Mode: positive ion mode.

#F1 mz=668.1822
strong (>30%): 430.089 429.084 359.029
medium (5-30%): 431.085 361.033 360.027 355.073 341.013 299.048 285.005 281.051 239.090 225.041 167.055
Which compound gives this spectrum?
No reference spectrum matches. Candidate ion formulas, none certain: C29H34NO17+, score 0.42. RT 522 s.

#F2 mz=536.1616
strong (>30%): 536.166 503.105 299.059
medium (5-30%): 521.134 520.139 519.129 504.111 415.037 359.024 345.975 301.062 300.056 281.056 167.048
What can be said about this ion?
Reads as siloxane background ion. RT 578 s.

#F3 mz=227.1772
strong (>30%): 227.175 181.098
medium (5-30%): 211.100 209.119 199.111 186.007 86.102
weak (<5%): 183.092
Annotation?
Tentative composition C12H23N2O2+. This scan alone may not settle the call. RT 205 s.

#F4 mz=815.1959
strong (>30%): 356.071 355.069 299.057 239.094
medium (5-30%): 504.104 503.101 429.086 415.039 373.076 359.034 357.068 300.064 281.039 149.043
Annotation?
Reads as siloxane background ion. RT 571 s.

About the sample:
Acquired on: maXis
Study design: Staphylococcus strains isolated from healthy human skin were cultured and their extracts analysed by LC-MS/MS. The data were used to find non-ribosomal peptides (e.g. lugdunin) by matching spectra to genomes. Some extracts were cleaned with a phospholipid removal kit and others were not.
Sample: run type: blank
Project: Staphylococcus healthy skin isolates
